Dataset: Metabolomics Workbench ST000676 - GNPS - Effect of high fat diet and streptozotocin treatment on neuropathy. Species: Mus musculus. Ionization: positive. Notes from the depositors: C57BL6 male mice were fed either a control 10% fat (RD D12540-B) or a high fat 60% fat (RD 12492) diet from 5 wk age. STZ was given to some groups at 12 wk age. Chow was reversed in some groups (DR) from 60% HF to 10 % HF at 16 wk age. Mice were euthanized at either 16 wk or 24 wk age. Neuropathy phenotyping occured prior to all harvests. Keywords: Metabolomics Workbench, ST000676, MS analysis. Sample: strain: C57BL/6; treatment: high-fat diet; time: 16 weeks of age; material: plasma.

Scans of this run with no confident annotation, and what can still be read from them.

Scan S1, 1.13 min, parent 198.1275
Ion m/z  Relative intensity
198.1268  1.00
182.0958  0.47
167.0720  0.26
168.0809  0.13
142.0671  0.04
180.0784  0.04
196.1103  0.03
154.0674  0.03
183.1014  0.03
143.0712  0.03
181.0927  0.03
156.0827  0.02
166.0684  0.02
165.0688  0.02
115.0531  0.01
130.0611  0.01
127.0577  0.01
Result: Best ion formula, uncertain: C14H16N+. This spectrum alone may not be enough to confirm it. Estimated probability 0.54.
Peak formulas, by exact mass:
168.0809 C12H10N+ (C2H6 lost)
182.0958 C13H12N+ (CH4 lost)
198.1268 precursor

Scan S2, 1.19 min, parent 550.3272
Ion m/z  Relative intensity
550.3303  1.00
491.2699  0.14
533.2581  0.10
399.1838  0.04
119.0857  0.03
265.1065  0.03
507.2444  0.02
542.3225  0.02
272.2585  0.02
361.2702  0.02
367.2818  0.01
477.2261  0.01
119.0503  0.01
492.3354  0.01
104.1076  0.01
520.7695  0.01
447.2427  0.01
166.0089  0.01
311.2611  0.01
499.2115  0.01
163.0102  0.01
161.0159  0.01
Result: Best ion formula, uncertain: C30H49NO6P+. Another ion of the same compound would help confirm this.

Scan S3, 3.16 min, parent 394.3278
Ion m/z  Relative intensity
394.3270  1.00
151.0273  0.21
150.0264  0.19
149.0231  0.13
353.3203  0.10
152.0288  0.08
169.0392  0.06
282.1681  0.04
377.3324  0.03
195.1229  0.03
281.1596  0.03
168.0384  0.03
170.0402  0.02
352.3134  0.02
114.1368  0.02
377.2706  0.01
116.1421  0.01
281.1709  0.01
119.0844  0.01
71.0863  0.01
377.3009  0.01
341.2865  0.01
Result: Best ion formula, uncertain: C22H45NNaO3+. Another ion of the same compound would help confirm this.

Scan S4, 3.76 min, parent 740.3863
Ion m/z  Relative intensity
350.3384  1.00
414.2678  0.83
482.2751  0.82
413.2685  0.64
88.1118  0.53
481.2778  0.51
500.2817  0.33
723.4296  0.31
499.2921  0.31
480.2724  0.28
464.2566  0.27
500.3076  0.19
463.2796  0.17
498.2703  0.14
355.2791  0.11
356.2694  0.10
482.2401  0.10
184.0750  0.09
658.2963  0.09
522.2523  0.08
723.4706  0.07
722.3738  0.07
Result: By mass alone: 88.1118 C5H14N+. No formula scored well. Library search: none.

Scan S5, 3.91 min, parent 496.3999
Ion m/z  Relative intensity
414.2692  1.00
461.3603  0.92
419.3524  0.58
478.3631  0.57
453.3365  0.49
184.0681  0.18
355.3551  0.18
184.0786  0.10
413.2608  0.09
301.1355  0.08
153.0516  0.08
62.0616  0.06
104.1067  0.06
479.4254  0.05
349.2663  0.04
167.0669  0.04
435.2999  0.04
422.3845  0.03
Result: Best ion formula, uncertain: C29H54NO5+. Possibly formed in the source. Estimated probability 0.74.
Peak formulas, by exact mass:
104.1067 C5H14NO+
355.3551 C23H47O2+
419.3524 C27H47O3+ (C2H7NO2 lost)
461.3603 C29H49O4+ (H2O + NH3 lost)
478.3631 C29H50O5+•

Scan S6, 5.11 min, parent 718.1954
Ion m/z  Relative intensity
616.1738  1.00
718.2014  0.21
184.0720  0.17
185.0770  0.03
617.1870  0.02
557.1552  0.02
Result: Candidate ion formulas, none certain: C31H37NNaO17+, score 0.35. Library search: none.

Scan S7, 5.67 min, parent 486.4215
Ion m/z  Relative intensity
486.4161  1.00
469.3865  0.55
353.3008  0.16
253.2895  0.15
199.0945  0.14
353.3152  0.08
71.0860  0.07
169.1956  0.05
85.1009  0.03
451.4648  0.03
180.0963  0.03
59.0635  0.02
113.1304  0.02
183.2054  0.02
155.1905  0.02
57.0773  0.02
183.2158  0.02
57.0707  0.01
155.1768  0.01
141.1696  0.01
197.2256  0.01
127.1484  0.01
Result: By mass alone: 169.1956 C12H25+, 85.1009 C6H13+, 71.0860 C5H11+. No formula scored well. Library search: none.

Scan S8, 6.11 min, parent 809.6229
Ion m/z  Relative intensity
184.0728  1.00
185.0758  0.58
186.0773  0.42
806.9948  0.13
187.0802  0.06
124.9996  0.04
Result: Best ion formula, uncertain: C47H87NO7P+.
